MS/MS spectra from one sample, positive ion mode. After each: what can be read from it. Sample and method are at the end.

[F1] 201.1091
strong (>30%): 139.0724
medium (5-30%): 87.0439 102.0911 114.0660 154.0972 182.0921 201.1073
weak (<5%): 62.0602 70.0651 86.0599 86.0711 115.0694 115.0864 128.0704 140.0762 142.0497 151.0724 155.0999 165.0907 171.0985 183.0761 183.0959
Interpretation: Likely formula C6H12N6O2 ([M+H]+, ion C6H13N6O2+). Estimated probability 0.79. Retention 0.4 min.
Fragment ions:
- 201.1073 = C6H13N6O2+ precursor
- 114.0660 = C4H8N3O+ (C2H5N3O lost)
Ranked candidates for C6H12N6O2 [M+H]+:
- COCNc1nc(N)nc(NCO)n1, p=24%
- something else, p=76%

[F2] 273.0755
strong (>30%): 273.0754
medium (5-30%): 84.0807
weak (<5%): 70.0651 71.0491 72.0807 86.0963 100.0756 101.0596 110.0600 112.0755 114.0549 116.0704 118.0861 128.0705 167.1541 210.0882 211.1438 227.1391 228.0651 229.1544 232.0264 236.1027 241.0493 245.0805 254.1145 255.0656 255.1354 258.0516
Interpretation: Precursor loses H2O to 255.0656, CO to 245.0805, CH4O to 241.0493. By mass alone: 128.0705 C6H10NO2+, 118.0861 C5H12NO2+, 116.0704 C5H10NO2+, 114.0549 C5H8NO2+, 112.0755 C6H10NO+, 110.0600 C6H8NO+, 101.0596 C5H9O2+, 100.0756 C5H10NO+, 86.0963 C5H12N+, 84.0807 C5H10N+, 72.0807 C4H10N+, 71.0491 C4H7O+, 70.0651 C4H8N+. Formula: undetermined. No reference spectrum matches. Retention 0.4 min.

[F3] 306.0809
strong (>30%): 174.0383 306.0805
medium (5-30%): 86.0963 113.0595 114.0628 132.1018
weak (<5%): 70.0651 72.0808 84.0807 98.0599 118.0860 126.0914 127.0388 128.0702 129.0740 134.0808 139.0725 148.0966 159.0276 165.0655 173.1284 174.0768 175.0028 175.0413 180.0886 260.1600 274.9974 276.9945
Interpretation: Likely Guanosine, Nc1nc2c(ncn2C2OC(CO)C(O)C2O)c(=O)[nH]1 or a close isomer (C10H13N5O5, [M+Na]+). Estimated probability 0.73. Retention 0.5 min.
Fragment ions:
- 306.0805 = C10H13N5NaO5+ precursor
- 174.0383 = C5H5N5NaO+
- 113.0595 = C6H9O2+
Ranked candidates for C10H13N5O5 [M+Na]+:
- Guanosine, Nc1nc2c(ncn2C2OC(CO)C(O)C2O)c(=O)[nH]1, p=37%
- something else, p=63%

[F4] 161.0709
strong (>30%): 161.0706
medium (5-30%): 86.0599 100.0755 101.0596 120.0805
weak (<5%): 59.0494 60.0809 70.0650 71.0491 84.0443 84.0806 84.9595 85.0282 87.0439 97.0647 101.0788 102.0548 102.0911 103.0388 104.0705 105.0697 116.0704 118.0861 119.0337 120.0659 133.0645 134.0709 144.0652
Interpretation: Tentative composition C9H9N2O+. This scan alone may not settle the call. Retention 0.5 min.

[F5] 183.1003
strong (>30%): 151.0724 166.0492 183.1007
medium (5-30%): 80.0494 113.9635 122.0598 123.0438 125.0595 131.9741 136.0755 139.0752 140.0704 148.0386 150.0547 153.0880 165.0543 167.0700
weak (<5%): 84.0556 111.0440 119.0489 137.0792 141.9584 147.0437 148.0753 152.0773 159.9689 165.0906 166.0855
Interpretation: By mass alone: 167.0700 C9H11O3+, 140.0704 C7H10NO2+, 139.0752 C8H11O2+, 136.0755 C8H10NO+, 125.0595 C7H9O2+, 123.0438 C7H7O2+, 122.0598 C7H8NO+. Formula: undetermined. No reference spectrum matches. Retention 0.5 min.

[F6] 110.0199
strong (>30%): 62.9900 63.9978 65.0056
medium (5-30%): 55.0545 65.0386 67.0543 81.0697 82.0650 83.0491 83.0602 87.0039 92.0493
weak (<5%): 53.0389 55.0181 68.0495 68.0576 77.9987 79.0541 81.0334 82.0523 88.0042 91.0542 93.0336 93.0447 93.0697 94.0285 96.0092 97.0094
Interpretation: By mass alone: 65.0386 C5H5+. Formula: undetermined. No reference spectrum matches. Retention 0.5 min.

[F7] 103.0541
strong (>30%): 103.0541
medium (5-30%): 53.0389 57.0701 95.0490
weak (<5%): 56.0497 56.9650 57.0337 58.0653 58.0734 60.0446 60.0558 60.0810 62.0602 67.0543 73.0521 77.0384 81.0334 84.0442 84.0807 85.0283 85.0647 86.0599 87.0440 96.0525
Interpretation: By mass alone: 77.0384 C6H5+. Formula: undetermined. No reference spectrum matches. Retention 0.5 min.

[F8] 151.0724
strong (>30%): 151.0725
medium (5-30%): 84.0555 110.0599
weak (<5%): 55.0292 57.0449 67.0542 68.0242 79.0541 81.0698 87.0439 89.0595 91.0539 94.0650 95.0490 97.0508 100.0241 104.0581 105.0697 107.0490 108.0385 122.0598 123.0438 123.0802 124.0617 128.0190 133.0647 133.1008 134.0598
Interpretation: Composition C7H12NaO2+; not identified further. This ion alone may not settle the call. Retention 0.5 min.

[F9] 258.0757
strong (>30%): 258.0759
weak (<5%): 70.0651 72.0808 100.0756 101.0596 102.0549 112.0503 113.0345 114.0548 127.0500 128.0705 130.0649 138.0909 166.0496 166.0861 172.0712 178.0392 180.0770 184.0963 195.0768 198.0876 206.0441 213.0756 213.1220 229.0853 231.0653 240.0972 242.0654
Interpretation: Precursor loses HCN to 231.0653. By mass alone: 130.0649 C9H8N+, 127.0500 C5H7N2O2+, 113.0345 C4H5N2O2+, 112.0503 C4H6N3O+, 102.0549 C4H8NO2+, 101.0596 C5H9O2+, 100.0756 C5H10NO+, 72.0808 C4H10N+, 70.0651 C4H8N+. Formula: undetermined. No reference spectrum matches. Retention 0.5 min.

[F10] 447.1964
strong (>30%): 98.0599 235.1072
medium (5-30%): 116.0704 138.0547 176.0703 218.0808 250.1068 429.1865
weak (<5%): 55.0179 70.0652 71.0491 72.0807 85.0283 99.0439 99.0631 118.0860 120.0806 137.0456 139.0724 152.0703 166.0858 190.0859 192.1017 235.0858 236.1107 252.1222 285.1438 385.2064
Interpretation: Likely formula C19H30N2O10 ([M+H]+, ion C19H31N2O10+). Estimated probability 0.86. Retention 0.5 min.
Fragment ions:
- 429.1865 = C19H29N2O9+ (H2O lost)
- 250.1068 = C13H16NO4+
- 235.1072 = C12H15N2O3+
- 218.0808 = C12H12NO3+
- 176.0703 = C10H10NO2+
- 138.0547 = C7H8NO2+
- 116.0704 = C5H10NO2+
- 99.0439 = C5H7O2+
- 98.0599 = C5H8NO+

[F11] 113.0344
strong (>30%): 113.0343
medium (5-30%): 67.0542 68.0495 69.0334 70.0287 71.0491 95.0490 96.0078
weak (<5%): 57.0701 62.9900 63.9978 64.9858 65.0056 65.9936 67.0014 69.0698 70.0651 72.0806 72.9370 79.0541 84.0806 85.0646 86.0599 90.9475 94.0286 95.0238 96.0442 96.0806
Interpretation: [M+H]+ of C4H4N2O2, probably Uracil, O=c1cc[nH]c(=O)[nH]1. Retention 0.5 min.

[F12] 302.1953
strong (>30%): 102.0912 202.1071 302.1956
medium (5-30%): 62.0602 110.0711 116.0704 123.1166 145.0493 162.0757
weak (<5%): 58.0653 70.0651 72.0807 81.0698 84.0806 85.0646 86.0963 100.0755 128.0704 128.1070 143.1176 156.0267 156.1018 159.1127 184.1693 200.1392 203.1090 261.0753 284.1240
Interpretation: Tentatively CC1(C)CC(O)CC(C)(C)N1CCOC(=O)CCC(=O)O or a related isomer (C15H27NO5, [M+H]+). Estimated probability 0.51. Retention 0.5 min.
Fragment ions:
- 302.1956 = C15H28NO5+ precursor
- 202.1071 = C9H16NO4+
- 162.0757 = C6H12NO4+
- 156.1018 = C8H14NO2+
- 145.0493 = C6H9O4+
- 128.1070 = C7H14NO+
- 123.1166 = C9H15+
- 116.0704 = C5H10NO2+
- 102.0912 = C5H12NO+
- 86.0963 = C5H12N+
- 84.0806 = C5H10N+
- 81.0698 = C6H9+
- 72.0807 = C4H10N+
- 70.0651 = C4H8N+
- 62.0602 = C2H8NO+
Ranked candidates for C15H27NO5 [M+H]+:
- CC1(C)CC(O)CC(C)(C)N1CCOC(=O)CCC(=O)O, p=35%
- CC1(C)CC(OC(=O)CCC(=O)O)CC(C)(C)N1CCO, p=5%
- CC1(C)CC(O)CC(C)(C)N1CCOC(=O)CCOC=O, p=3%
- something else, p=57%

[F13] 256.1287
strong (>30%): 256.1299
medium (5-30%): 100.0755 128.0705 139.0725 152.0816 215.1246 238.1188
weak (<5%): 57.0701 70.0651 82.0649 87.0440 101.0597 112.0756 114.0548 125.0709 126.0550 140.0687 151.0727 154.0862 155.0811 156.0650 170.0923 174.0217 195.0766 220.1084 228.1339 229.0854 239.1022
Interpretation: Tentative composition C11H18N3O4+. Estimated probability 0.84. Retention 0.5 min.
Fragment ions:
- 256.1299 = C11H18N3O4+ precursor
- 239.1022 = C11H15N2O4+ (NH3 lost)
- 238.1188 = C11H16N3O3+ (H2O lost)
- 228.1339 = C10H18N3O3+ (CO lost)
- 220.1084 = C11H14N3O2+ (2 H2O lost)
- 195.0766 = C9H11N2O3+ (C2H7NO lost)
- 170.0923 = C7H12N3O2+ (C4H6O2 lost)
- 156.0650 = C7H10NO3+
- 155.0811 = C7H11N2O2+
- 154.0862 = C8H12NO2+
- 152.0816 = C7H10N3O+
- 128.0705 = C6H10NO2+
- 126.0550 = C6H8NO2+
- 125.0709 = C6H9N2O+
- 114.0548 = C5H8NO2+
- 112.0756 = C6H10NO+
- 101.0597 = C5H9O2+
- 100.0755 = C5H10NO+
- 87.0440 = C4H7O2+
- 82.0649 = C5H8N+
- 70.0651 = C4H8N+
- 57.0701 = C4H9+

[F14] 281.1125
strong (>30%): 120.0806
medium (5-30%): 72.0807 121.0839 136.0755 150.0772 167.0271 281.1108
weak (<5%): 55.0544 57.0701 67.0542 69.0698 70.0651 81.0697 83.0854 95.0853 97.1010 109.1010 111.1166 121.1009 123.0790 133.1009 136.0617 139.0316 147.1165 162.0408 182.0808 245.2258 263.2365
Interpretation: By mass alone: 150.0772 C6H8N5+, 136.0755 C8H10NO+, 120.0806 C8H10N+, 72.0807 C4H10N+. Candidate ion formulas, none certain: C13H17N2O5+ (score 0.36, explains 67%). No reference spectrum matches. Retention 0.5 min.

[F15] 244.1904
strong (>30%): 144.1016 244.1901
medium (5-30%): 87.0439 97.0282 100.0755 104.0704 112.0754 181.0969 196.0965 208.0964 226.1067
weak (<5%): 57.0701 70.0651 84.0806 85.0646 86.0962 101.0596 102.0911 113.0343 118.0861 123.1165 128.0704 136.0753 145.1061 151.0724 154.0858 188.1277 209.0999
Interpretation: Likely formula C13H25NO3 ([M+H]+, ion C13H26NO3+). Estimated probability 0.84. Retention 0.6 min.
Fragment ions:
- 244.1901 = C13H26NO3+ precursor
- 188.1277 = C9H18NO3+ (C4H8 lost)
- 144.1016 = C7H14NO2+
- 123.1165 = C9H15+
- 112.0754 = C6H10NO+
- 104.0704 = C4H10NO2+
- 102.0911 = C5H12NO+
- 101.0596 = C5H9O2+
- 100.0755 = C5H10NO+
- 97.0282 = C5H5O2+
- 87.0439 = C4H7O2+
- 86.0962 = C5H12N+
- 85.0646 = C5H9O+
- 84.0806 = C5H10N+
- 70.0651 = C4H8N+
- 57.0701 = C4H9+
Ranked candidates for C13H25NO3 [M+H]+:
- CC1(C)CC(O)CC(C)(C)N1CCCC(=O)O, p=11%
- CC(=O)OCCN1C(C)(C)CC(O)CC1(C)C (in silico), p=4%
- something else, p=85%

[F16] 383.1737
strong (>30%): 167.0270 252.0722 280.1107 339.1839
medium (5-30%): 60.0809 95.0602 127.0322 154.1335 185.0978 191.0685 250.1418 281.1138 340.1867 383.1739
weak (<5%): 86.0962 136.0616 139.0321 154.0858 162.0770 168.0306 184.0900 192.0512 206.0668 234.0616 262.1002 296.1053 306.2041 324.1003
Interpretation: Precursor loses CO2 to 339.1839. By mass alone: 154.1335 C8H16N3+, 95.0602 C5H7N2+, 60.0809 C3H10N+. Candidate ion formulas, none certain: C17H27N4O4S+ (score 0.13, explains 78%). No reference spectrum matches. Retention 0.6 min.

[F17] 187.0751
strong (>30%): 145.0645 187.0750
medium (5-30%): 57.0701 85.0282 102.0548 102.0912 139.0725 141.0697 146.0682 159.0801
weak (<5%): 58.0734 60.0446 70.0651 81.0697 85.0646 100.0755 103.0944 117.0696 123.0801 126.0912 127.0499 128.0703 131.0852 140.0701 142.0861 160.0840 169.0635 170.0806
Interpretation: Tentative composition C12H11O2+. Estimated probability 0.81. Retention 0.6 min.
Fragment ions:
- 187.0750 = C12H11O2+ precursor
- 159.0801 = C11H11O+ (CO lost)
- 145.0645 = C10H9O+ (C2H2O lost)
- 141.0697 = C11H9+ (CH2O2 lost)
- 85.0282 = C4H5O2+

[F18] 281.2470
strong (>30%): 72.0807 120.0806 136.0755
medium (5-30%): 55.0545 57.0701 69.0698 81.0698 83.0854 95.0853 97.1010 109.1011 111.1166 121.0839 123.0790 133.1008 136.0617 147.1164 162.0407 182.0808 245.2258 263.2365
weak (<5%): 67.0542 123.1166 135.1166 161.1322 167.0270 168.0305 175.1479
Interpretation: Precursor loses 2 H2O to 245.2258. By mass alone: 111.1166 C8H15+, 109.1011 C8H13+, 97.1010 C7H13+, 95.0853 C7H11+, 83.0854 C6H11+, 81.0698 C6H9+, 72.0807 C4H10N+, 69.0698 C5H9+, 57.0701 C4H9+, 55.0545 C4H7+. Formula: undetermined. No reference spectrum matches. Retention 0.6 min.

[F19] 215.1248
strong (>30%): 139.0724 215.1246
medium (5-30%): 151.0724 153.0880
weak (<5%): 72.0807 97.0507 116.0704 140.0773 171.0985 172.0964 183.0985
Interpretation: Tentatively 2-N,4-N-bis(methoxymethyl)-1,3,5-triazine-2,4,6-triamine, COCNc1nc(N)nc(NCOC)n1 or a related isomer (C7H14N6O2, [M+H]+). Estimated probability 0.51. Retention 0.6 min.
Ranked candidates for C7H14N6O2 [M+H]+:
- 2-N,2-N-bis(methoxymethyl)-1,3,5-triazine-2,4,6-triamine, COCN(COC)c1nc(N)nc(N)n1, p=30%
- 2-N,4-N-bis(methoxymethyl)-1,3,5-triazine-2,4,6-triamine, COCNc1nc(N)nc(NCOC)n1, p=30%
- something else, p=40%

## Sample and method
Sample origin: Alternaria
Acquired on: Q Exactive
Preparation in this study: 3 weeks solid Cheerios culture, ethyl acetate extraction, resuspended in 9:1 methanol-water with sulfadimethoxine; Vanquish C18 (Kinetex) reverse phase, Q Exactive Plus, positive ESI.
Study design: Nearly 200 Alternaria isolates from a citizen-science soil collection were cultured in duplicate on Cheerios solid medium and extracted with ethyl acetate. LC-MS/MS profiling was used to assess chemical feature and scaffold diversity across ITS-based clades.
Material: fungal culture extract
Time: 3 weeks
Method: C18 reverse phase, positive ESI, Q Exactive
Extract: ethyl acetate
Title: Chemical and Genetic Fungal Diversity
